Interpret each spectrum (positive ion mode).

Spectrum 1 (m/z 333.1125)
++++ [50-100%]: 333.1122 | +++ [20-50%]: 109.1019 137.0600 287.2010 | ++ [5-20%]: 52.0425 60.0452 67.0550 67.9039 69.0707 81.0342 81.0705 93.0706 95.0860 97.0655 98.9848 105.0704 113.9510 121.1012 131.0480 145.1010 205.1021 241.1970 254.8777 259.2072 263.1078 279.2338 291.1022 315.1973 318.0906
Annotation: Precursor loses C2H2O to 291.1022. Low-mass fragments fit 109.1019 C8H13+, 105.0704 C8H9+, 97.0655 C6H9O+, 95.0860 C7H11+, 93.0706 C7H9+, 81.0705 C6H9+, 81.0342 C5H5O+, 69.0707 C5H9+, 67.0550 C5H7+. Observed at 14.3 min.

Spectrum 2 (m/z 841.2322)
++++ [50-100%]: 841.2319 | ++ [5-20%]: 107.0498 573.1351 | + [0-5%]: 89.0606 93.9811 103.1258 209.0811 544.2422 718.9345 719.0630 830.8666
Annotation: Low-mass fragments fit 107.0498 C7H7O+, 89.0606 C4H9O2+. Observed at 14.3 min.

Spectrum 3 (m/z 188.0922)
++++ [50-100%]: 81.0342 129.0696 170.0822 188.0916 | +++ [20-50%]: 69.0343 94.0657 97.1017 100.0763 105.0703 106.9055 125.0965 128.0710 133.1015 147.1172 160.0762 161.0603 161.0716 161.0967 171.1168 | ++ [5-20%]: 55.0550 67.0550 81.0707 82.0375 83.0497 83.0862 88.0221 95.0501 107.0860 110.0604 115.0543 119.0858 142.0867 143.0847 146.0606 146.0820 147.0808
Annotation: Composition C8H14NO4+; not identified further. Observed at 14.4 min.

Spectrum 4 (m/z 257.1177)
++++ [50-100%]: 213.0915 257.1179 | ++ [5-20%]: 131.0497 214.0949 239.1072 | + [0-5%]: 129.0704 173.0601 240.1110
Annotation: Ion C16H17O3+, likely [M+H]+ of C16H16O3; structure open. Confidence 0.87. Observed at 14.7 min.
Fragment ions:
  131.0497 C9H7O+ loss of C7H10O2
  213.0915 C14H13O2+ loss of C2H4O
  239.1072 C16H15O2+ loss of H2O
  257.1179 precursor

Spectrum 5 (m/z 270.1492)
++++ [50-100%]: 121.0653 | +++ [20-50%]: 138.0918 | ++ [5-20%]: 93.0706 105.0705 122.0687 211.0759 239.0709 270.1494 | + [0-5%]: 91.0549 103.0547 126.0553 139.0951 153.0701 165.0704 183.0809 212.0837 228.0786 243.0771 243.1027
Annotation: Tentatively the lipid FA 9:4 amide of tyramine (C17H19NO2, [M+H]+). Confidence 0.54. Observed at 14.8 min.
Fragment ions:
  91.0549 C7H7+ loss of C10H13NO2
  93.0706 C7H9+ loss of C10H11NO2
  105.0705 C8H9+ loss of C9H11NO2
  121.0653 C8H9O+ loss of C9H11NO
  138.0918 C8H12NO+ loss of C9H8O
  165.0704 C13H9+ loss of C4H11NO2
  211.0759 C14H11O2+ loss of C3H9N
  270.1494 precursor

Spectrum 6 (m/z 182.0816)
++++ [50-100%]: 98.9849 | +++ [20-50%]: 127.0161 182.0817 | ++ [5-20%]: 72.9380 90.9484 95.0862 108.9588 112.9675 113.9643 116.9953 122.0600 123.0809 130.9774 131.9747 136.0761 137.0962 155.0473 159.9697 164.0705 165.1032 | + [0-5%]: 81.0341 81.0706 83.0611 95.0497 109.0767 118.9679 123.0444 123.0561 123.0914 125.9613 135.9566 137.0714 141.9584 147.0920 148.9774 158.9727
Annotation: Ion formula probably C9H12NO3+. The call may need more than this one scan. Much of the strong signal is not assigned to this ion. Observed at 14.9 min.

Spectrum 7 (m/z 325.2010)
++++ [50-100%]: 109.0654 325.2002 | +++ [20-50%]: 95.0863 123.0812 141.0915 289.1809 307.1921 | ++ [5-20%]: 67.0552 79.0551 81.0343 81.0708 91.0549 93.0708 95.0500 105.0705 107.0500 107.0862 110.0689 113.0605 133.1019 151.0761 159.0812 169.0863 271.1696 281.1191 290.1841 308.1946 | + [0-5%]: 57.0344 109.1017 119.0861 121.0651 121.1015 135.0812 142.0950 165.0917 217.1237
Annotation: Precursor loses H2O to 307.1921, 2 H2O to 289.1809. Formula candidates: C18H29O5+, score 0.87. Assuming C18H29O5+: assigned ions: 307.1921 C18H27O4+, 289.1809 C18H25O3+, 169.0863 C9H13O3+, 165.0917 C10H13O2+, 159.0812 C11H11O+, 151.0761 C9H11O2+, 141.0915 C8H13O2+, 135.0812 C9H11O+, 133.1019 C10H13+, 123.0812 C8H11O+, 121.1015 C9H13+, 121.0651 C8H9O+, 119.0861 C9H11+, 113.0605 C6H9O2+, 109.1017 C8H13+, 109.0654 C7H9O+, 107.0862 C8H11+, 107.0500 C7H7O+, 105.0705 C8H9+, 95.0863 C7H11+, 95.0500 C6H7O+, 93.0708 C7H9+, 91.0549 C7H7+, 81.0708 C6H9+, 81.0343 C5H5O+, 79.0551 C6H7+, 67.0552 C5H7+, 57.0344 C3H5O+. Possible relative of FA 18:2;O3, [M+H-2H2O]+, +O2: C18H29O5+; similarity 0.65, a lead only. Observed at 14.9 min.

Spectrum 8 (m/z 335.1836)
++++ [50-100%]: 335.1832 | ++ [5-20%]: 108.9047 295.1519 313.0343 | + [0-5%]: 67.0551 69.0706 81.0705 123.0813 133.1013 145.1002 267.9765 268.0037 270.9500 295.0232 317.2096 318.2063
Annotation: Ion formula probably C17H28NaO5+. The call may need more than this one scan. Observed at 15.0 min.

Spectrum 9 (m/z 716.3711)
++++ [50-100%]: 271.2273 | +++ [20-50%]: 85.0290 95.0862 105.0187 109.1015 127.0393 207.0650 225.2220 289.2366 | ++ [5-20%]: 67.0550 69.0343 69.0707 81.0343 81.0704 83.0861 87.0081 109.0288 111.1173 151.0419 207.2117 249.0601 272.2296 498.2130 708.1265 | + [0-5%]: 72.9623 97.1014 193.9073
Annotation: Ion C31H58NO17+, likely [M+NH4]+ of C31H54O17; structure open. Confidence 0.92. Observed at 15.3 min.
Fragment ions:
  67.0550 C5H7+
  69.0343 C4H5O+
  69.0707 C5H9+
  81.0343 C5H5O+
  81.0704 C6H9+
  83.0861 C6H11+
  85.0290 C4H5O2+
  87.0081 C3H3O3+
  95.0862 C7H11+
  97.1014 C7H13+
  105.0187 C3H5O4+
  109.0288 C6H5O2+
  109.1015 C8H13+
  111.1173 C8H15+
  127.0393 C6H7O3+
  207.2117 C15H27+
  225.2220 C15H29O+

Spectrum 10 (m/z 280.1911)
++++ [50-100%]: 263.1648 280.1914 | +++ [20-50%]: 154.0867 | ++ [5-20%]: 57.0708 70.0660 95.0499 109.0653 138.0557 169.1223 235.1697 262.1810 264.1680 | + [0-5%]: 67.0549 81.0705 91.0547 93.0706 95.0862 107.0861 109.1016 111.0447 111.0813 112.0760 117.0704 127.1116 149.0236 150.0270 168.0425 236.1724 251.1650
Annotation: Ion C16H26NO3+, likely [M+H]+ of C16H25NO3; structure open. Confidence 0.83. Observed at 15.5 min.
Fragment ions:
  57.0708 C4H9+
  67.0549 C5H7+
  70.0660 C4H8N+
  81.0705 C6H9+ loss of C10H17NO3
  91.0547 C7H7+ loss of C9H19NO3
  95.0499 C6H7O+ loss of C10H19NO2
  109.0653 C7H9O+ loss of C9H17NO2
  138.0557 C7H8NO2+ loss of C9H18O
  149.0236 C8H5O3+ loss of C8H21N
  154.0867 C8H12NO2+ loss of C8H14O
  169.1223 C10H17O2+ loss of C6H9NO
  235.1697 C15H23O2+ loss of CH3NO
  262.1810 C16H24NO2+ loss of H2O
  263.1648 C16H23O3+ loss of NH3
  280.1914 precursor
Chance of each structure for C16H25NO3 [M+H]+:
  CCCCCCCc1cc(O)c(C2CCCN2)c(=O)o1 (in silico), p=0.10
  CCCCCCCC1=CC(=O)C2C(=O)NCCCC2O1 (in silico), p=0.03
  other, p=0.87

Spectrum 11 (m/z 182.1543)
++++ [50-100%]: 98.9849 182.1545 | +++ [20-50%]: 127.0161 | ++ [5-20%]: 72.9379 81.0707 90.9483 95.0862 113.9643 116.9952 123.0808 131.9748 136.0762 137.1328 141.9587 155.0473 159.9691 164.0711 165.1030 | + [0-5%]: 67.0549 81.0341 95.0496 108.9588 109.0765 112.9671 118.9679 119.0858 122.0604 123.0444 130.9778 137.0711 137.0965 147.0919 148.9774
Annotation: Ion formula probably C11H20NO+. This ion alone may not settle the call. Much of the strong signal is not assigned to this ion. Observed at 15.6 min.

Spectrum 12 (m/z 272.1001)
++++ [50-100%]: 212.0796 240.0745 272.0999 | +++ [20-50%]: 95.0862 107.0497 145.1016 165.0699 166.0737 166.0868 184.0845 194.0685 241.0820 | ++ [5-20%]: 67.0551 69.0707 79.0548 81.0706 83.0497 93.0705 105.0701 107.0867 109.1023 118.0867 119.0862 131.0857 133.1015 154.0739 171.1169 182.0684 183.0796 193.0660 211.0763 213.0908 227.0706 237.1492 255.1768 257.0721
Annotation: Precursor loses CH4O to 240.0745, C2H4O2 to 212.0796. Low-mass fragments fit 166.0737 C6H8N5O+, 119.0862 C9H11+, 118.0867 C5H12NO2+, 109.1023 C8H13+, 107.0497 C7H7O+, 105.0701 C8H9+, 95.0862 C7H11+, 93.0705 C7H9+, 83.0497 C5H7O+, 81.0706 C6H9+, 79.0548 C6H7+, 69.0707 C5H9+, 67.0551 C5H7+. Observed at 15.7 min.

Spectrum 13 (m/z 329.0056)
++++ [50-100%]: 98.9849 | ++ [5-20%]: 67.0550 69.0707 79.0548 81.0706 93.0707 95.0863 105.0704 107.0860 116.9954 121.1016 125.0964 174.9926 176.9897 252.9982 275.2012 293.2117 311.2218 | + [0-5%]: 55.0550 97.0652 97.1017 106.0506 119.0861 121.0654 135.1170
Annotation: Low-mass fragments fit 125.0964 C8H13O+, 121.1016 C9H13+, 107.0860 C8H11+, 105.0704 C8H9+, 95.0863 C7H11+, 93.0707 C7H9+, 81.0706 C6H9+, 79.0548 C6H7+, 69.0707 C5H9+, 67.0550 C5H7+. Observed at 15.8 min.

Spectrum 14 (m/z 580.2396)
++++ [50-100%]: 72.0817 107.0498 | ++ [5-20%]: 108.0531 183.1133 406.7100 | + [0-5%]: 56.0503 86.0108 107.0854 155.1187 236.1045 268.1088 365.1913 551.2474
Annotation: Low-mass fragments fit 107.0498 C7H7O+, 72.0817 C4H10N+. Observed at 15.8 min.

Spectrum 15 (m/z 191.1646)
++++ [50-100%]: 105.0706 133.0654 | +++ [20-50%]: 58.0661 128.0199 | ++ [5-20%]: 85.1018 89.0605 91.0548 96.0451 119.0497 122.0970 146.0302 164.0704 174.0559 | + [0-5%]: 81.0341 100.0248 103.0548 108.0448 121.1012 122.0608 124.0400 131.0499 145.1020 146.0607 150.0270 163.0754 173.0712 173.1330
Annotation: Ion formula probably C10H23O3+. The call may need more than this one scan. Much of the strong signal is not assigned to this ion. Observed at 15.8 min.

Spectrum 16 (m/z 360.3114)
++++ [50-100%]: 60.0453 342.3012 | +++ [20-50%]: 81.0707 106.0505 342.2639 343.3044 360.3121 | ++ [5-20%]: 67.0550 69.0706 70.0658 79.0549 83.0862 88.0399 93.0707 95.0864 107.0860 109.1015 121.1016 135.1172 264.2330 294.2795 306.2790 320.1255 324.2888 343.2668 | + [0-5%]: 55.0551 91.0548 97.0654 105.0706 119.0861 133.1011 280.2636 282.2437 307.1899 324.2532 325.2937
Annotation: Ion C20H42NO4+, likely [M+H]+ of C20H41NO4; structure open. Confidence 0.93. Observed at 16.1 min.
Fragment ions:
  60.0453 C2H6NO+
  67.0550 C5H7+
  69.0706 C5H9+
  70.0658 C4H8N+
  79.0549 C6H7+
  81.0707 C6H9+
  83.0862 C6H11+
  88.0399 C3H6NO2+
  93.0707 C7H9+
  95.0864 C7H11+
  106.0505 C3H8NO3+
  107.0860 C8H11+
  109.1015 C8H13+
  121.1016 C9H13+
  135.1172 C10H15+
  264.2330 C17H30NO+ loss of C3H12O3
  360.3121 precursor

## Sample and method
Organism: Cyrtopodium glutiniferum
MS platform: Q Exactive Plus
Preparation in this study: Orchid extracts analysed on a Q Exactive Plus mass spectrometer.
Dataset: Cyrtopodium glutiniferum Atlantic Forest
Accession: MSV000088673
